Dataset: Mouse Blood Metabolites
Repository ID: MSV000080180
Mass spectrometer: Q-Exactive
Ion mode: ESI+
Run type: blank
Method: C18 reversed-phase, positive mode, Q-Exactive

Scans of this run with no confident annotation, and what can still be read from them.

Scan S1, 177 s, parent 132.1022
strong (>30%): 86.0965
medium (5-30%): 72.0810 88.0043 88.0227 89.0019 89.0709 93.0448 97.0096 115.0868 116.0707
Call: C6H14NO2+; most likely C6H13NO2 as [M+H]+. No structure assigned.
Peak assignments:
116.0707 = C5H10NO2+ (CH4 lost)
86.0965 = C5H12N+ (CH2O2 lost)
72.0810 = C4H10N+ (C2H4O2 lost)

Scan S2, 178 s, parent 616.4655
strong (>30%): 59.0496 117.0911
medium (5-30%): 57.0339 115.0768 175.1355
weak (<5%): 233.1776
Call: [M+NH4]+ of C30H62O11, probably PPG (10), CC(O)COC(C)COC(C)COC(C)COC(C)COC(C)COC(C)COC(C)COC(C)COC(C)CO. Likely class: Organooxygen compounds.
Peak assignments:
175.1355 = C12H17N+•
117.0911 = C6H13O2+
59.0496 = C3H7O+
57.0339 = C3H5O+
Ranked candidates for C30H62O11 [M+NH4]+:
PPG (10), CC(O)COC(C)COC(C)COC(C)COC(C)COC(C)COC(C)COC(C)COC(C)COC(C)CO (0.81)
CC(O)COC(C)COC(C)COC(C)COC(C)COCC(C)OCC(C)OCC(C)OCC(C)OCC(C)O (0.06)
not listed (0.13)

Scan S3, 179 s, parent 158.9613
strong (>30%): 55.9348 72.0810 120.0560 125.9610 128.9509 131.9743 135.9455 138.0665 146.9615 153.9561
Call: Neutral losses: CH2O to 128.9509.

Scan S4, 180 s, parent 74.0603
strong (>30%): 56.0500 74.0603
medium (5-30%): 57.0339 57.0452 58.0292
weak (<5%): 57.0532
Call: C3H8NO+; most likely C3H7NO as [M+H]+. No structure assigned.
Peak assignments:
74.0603 = C3H8NO+ precursor
58.0292 = C2H4NO+ (CH4 lost)
57.0339 = C3H5O+ (NH3 lost)
56.0500 = C3H6N+ (H2O lost)
Ranked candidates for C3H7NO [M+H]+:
Aminoacetone, CC(=O)CN (0.42)
Acetone oxime, CC(C)=NO (0.06)
N-Methylacetamide, CNC(C)=O (0.03)
3-Aminopropanal, NCCC=O (0.03)
not listed (0.46)

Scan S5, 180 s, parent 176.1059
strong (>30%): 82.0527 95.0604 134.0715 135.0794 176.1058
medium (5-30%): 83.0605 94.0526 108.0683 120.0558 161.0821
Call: Unassigned.

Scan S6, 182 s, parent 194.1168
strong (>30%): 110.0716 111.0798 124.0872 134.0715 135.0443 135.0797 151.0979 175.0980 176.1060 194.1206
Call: Neutral losses: H2O to 176.1060, C3H9N to 135.0443.

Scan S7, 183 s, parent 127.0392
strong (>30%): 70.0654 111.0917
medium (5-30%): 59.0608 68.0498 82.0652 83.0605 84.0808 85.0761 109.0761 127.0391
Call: No annotation.

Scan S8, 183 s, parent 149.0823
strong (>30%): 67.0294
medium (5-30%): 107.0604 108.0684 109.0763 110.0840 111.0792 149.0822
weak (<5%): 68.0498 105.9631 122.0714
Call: C7H9N4+; most likely C7H8N4 as [M+H]+. No structure assigned.
Peak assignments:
149.0822 = C7H9N4+ precursor
122.0714 = C6H8N3+ (HCN lost)
109.0763 = C6H9N2+ (CN2 lost)
107.0604 = C6H7N2+ (CH2N2 lost)
68.0498 = C4H6N+ (C3H3N3 lost)
67.0294 = C3H3N2+ (C4H6N2 lost)
Ranked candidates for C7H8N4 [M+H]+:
(2,6-dimethylpyrimidin-4-yl)cyanamide, Cc1cc(NC#N)nc(C)n1 (0.40)
(4,6-Dimethylpyrimidin-2-yl)cyanamide, Cc1cc(C)nc(NC#N)n1 (0.14)
5,7-dimethyl-[1,2,4]triazolo[1,5-a]pyrimidine, Cc1cc(C)n2ncnc2n1 (0.10)
not listed (0.36)
